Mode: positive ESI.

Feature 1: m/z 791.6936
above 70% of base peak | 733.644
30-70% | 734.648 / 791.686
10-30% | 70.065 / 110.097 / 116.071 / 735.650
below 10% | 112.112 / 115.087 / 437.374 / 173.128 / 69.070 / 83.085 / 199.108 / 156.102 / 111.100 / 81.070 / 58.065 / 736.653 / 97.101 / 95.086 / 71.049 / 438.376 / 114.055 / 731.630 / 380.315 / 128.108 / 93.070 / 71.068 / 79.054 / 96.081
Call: Low-mass fragments fit 116.071 C5H10NO2+, 115.087 C5H11N2O+, 112.112 C7H14N+, 110.097 C7H12N+, 70.065 C4H8N+. Retention 19.6 min.

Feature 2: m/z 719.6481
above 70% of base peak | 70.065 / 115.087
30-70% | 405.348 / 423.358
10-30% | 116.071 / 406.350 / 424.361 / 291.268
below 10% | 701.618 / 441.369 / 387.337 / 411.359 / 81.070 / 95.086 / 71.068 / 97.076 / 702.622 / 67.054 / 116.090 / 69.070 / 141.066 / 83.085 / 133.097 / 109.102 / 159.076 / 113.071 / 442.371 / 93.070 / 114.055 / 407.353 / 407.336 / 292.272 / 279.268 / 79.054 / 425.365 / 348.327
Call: Low-mass fragments fit 116.071 C5H10NO2+, 115.087 C5H11N2O+, 95.086 C7H11+, 81.070 C6H9+, 70.065 C4H8N+. Retention 19.6 min.

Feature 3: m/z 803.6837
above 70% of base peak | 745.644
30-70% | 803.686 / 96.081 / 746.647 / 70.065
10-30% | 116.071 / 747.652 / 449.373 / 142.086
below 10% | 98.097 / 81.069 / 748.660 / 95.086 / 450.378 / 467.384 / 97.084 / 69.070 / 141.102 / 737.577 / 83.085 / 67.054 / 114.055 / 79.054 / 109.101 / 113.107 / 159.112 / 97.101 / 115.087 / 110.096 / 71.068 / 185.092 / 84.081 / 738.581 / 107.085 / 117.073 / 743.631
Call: Low-mass fragments fit 116.071 C5H10NO2+, 98.097 C6H12N+, 96.081 C6H10N+, 70.065 C4H8N+. Retention 19.6 min.

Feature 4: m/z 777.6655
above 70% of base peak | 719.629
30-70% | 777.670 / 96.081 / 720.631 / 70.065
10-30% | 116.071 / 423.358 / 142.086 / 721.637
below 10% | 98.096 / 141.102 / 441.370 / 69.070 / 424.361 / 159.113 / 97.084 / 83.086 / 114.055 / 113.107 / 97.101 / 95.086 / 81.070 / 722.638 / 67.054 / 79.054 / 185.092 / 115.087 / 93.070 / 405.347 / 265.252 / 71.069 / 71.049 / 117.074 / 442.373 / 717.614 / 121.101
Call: Low-mass fragments fit 116.071 C5H10NO2+, 98.096 C6H12N+, 96.081 C6H10N+, 70.065 C4H8N+. Retention 19.6 min.

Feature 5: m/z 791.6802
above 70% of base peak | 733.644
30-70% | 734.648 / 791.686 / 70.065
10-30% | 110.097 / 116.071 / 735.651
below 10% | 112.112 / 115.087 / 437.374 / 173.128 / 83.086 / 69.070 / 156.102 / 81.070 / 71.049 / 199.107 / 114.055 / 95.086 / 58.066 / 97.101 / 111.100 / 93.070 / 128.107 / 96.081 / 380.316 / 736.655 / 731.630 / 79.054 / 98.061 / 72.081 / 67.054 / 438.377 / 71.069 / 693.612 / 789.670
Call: Low-mass fragments fit 116.071 C5H10NO2+, 115.087 C5H11N2O+, 112.112 C7H14N+, 110.097 C7H12N+, 70.065 C4H8N+. Retention 19.6 min.

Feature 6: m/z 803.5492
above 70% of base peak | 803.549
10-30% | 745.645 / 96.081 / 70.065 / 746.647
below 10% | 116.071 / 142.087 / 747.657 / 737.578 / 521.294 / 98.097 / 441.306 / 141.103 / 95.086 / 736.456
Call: Low-mass fragments fit 142.087 C7H12NO2+, 141.103 C7H13N2O+, 116.071 C5H10NO2+, 98.097 C6H12N+, 96.081 C6H10N+, 95.086 C7H11+, 70.065 C4H8N+. Retention 20.2 min.

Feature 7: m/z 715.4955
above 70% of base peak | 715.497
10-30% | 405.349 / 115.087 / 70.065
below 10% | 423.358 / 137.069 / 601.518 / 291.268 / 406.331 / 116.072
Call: Low-mass fragments fit 115.087 C5H11N2O+, 70.065 C4H8N+. Retention 20.2 min.

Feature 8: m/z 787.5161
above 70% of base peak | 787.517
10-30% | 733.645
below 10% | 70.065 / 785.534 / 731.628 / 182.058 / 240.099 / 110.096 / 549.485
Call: Low-mass fragments fit 110.096 C7H12N+, 70.065 C4H8N+. Retention 20.4 min.

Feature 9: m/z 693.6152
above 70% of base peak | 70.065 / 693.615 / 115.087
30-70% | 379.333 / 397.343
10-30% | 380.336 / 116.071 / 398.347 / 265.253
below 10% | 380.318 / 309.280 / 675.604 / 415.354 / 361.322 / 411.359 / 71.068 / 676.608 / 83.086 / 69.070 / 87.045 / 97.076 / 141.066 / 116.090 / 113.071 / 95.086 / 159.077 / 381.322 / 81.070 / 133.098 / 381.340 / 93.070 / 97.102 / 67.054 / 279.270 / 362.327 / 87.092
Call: Ion C42H81N2O5+, likely [M+H]+ of C42H80N2O5; structure open. Class: Carboxylic acids and derivatives. Confidence 0.97. Retention 20.4 min.
Chance of each structure for C42H80N2O5 [M+H]+: CCCCCCCCCCCCCCCC(CC(=O)NC(CCCN)C(=O)O)OC(=O)CCCCCCCCCC1CC1CCCCCC, p=30% | CCCCCCCCCC=CCCCCCCCC(=O)OC(CCCCCCCCC)CCCCCCCC(=O)NC(CCCN)C(=O)O, p=6% | CCCCCCCCC=CCCCCCCCCC(=O)OC(CCCCCCCCCCCCCCC)CC(=O)NC(CCCN)C(=O)O (in silico), p=3% | other, p=61%
Peak assignments: 693.615 precursor | 675.604 C42H79N2O4+ (loss of H2O) | 415.354 C23H47N2O4+ | 411.359 C24H47N2O3+ | 397.343 C23H45N2O3+ | 379.333 C23H43N2O2+ | 361.322 C23H41N2O+ | 309.280 C20H37O2+ | 265.253 C18H33O+ | 116.071 C5H10NO2+ | 115.087 C5H11N2O+ | 87.045 C4H7O2+ | 83.086 C6H11+ | 70.065 C4H8N+ | 69.070 C5H9+

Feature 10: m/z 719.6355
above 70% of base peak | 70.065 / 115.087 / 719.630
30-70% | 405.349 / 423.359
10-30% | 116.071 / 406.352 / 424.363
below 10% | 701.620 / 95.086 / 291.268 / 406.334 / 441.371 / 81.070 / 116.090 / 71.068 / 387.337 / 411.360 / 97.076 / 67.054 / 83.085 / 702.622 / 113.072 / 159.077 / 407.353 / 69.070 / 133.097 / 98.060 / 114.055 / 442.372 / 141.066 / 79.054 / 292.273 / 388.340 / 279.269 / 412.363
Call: Low-mass fragments fit 116.071 C5H10NO2+, 115.087 C5H11N2O+, 97.076 C5H9N2+, 95.086 C7H11+, 81.070 C6H9+, 70.065 C4H8N+. Retention 20.4 min.

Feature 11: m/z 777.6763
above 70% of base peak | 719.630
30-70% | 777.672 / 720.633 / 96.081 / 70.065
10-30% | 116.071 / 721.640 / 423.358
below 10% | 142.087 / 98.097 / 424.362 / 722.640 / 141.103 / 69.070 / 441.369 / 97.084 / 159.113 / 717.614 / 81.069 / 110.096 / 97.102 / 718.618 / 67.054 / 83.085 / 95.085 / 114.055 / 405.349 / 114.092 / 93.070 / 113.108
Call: Low-mass fragments fit 142.087 C7H12NO2+, 116.071 C5H10NO2+, 98.097 C6H12N+, 96.081 C6H10N+, 70.065 C4H8N+. Retention 20.4 min.

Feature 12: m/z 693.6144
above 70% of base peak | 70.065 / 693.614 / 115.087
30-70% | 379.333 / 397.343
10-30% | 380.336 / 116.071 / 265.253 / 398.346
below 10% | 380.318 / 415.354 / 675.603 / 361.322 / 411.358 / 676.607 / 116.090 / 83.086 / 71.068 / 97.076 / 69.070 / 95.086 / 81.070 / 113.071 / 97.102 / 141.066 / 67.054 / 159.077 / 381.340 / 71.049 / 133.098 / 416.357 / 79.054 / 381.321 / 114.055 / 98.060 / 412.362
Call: Ion C42H81N2O5+, likely [M+H]+ of C42H80N2O5; structure open. Class: Carboxylic acids and derivatives. Confidence 0.97. Retention 21.8 min.
Chance of each structure for C42H80N2O5 [M+H]+: CCCCCCCCCCCCCCCC(CC(=O)NC(CCCN)C(=O)O)OC(=O)CCCCCCCCCC1CC1CCCCCC, p=30% | CCCCCCCCCC=CCCCCCCCC(=O)OC(CCCCCCCCC)CCCCCCCC(=O)NC(CCCN)C(=O)O, p=6% | CCCCCCCCC=CCCCCCCCCC(=O)OC(CCCCCCCCCCCCCCC)CC(=O)NC(CCCN)C(=O)O (in silico), p=3% | other, p=61%
Peak assignments: 693.614 precursor | 675.603 C42H79N2O4+ (loss of H2O) | 415.354 C23H47N2O4+ | 411.358 C24H47N2O3+ | 397.343 C23H45N2O3+ | 379.333 C23H43N2O2+ | 361.322 C23H41N2O+ | 265.253 C18H33O+ | 116.071 C5H10NO2+ | 115.087 C5H11N2O+ | 83.086 C6H11+ | 70.065 C4H8N+

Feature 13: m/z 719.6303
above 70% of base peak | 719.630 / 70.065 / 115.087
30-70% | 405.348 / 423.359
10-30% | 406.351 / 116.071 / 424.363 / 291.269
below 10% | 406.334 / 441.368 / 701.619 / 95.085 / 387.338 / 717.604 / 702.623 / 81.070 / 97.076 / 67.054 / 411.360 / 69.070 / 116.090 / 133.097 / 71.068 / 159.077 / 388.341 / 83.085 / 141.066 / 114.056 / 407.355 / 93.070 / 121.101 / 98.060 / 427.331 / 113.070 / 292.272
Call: Ion C44H83N2O5+, likely [M+H]+ of C44H82N2O5; structure open. Class: Carboxylic acids and derivatives. Confidence 0.96. Retention 21.8 min.
Chance of each structure for C44H82N2O5 [M+H]+: CCCCCCCCC=CC(CCCCCCCCC(=O)NC(CCCN)C(=O)O)OC(=O)CCCCCCCC=CCCCCCCCCC, p=13% | CCCCCCCCC=CCCCCCCCC(CC(=O)NC(CCCN)C(=O)O)OC(=O)CCCCCCCC=CCCCCCCCCC (in silico), p=6% | other, p=81%
Peak assignments: 719.630 precursor | 701.619 C44H81N2O4+ (loss of H2O) | 441.368 C25H49N2O4+ | 423.359 C25H47N2O3+ | 411.360 C24H47N2O3+ | 405.348 C25H45N2O2+ | 387.338 C25H43N2O+ | 291.269 C20H35O+ | 116.071 C5H10NO2+ | 115.087 C5H11N2O+ | 97.076 C5H9N2+ | 95.085 C7H11+ | 81.070 C6H9+ | 70.065 C4H8N+ | 69.070 C5H9+ | 67.054 C5H7+

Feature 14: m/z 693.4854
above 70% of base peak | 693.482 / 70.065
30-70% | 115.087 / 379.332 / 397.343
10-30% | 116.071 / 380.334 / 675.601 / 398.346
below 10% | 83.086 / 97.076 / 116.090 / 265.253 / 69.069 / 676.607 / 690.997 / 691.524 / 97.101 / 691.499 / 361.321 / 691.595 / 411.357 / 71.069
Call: Low-mass fragments fit 116.071 C5H10NO2+, 115.087 C5H11N2O+, 97.101 C7H13+, 97.076 C5H9N2+, 83.086 C6H11+, 70.065 C4H8N+, 69.069 C5H9+. Retention 22.0 min.

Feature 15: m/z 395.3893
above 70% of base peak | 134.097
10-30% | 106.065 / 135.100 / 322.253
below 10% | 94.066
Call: Low-mass fragments fit 134.097 C9H12N+, 106.065 C7H8N+. Retention 22.0 min.

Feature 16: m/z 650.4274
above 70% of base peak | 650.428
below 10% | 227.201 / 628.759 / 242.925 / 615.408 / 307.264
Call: Tentative composition C36H60NO9+. Retention 22.9 min.

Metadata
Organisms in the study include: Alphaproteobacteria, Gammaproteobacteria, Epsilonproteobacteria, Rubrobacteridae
Acquired on: maXis
Preparation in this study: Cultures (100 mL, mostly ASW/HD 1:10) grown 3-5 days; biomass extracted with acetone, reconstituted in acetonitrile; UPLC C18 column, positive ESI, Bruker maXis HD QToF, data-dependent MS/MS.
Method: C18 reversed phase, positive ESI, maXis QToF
Material: bacterial cells
Extract: acetone extract of biomass
Study: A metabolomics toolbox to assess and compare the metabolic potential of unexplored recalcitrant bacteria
